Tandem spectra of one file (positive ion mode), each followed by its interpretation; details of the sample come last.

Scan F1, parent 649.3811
strong (>30%): 569.423 [C29H61O10+ loss of SO3]
medium (5-30%): 133.086 [C6H13O3+] 177.115 243.233 [C15H31O2+] 287.257 [C17H35O3+] 297.242 [C18H33O3+] 415.252 [C18H39O10+] 570.432
weak (<5%): 89.059 [C4H9O2+] 199.204 221.138 [C10H21O5+] 244.238 265.169 283.179 298.246 353.215 377.199 416.260 529.371 571.430
-> Likely formula C29H60O13S ([M+H]+, ion C29H61O13S+). Retention 342 s.
Candidates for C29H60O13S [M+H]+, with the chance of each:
- CCCCCCCCCCCOCCOCCOCCOCCOCCOCCOCCOCCOCCOS(=O)(=O)O (in silico) (19%)
- something else (81%)

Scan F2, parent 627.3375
strong (>30%): 547.384 [C27H56NaO9+ loss of SO3]
medium (5-30%): 272.221 275.269 294.203 441.296 548.378 549.377
weak (<5%): 90.052 99.081 133.084 163.074 187.032 215.159 247.138 257.200 271.949 273.219 300.286 327.206 331.233 355.213 435.193
-> Likely formula C27H56O12S ([M+Na]+, ion C27H56NaO12S+). Class: Organic sulfuric acids and derivatives. This ion alone may not settle the call. Retention 343 s.

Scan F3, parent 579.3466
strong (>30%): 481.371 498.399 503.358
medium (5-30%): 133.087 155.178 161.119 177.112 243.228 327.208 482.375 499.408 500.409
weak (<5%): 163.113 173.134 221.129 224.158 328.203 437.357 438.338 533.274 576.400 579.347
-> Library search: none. No formula scored well. Neutral losses: H3PO4 to 481.371. Small ions: 155.178 C11H23+. Retention 342 s.

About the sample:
Organism: Homo sapiens
MS platform: maXis
Preparation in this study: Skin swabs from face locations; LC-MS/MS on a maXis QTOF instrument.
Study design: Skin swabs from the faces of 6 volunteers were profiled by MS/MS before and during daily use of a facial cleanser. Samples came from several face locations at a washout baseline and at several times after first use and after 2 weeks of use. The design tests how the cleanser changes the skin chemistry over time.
Time: day 14, 24 hours after use
Treatment: Colgate facial cleanser
Material: facial skin swab
Data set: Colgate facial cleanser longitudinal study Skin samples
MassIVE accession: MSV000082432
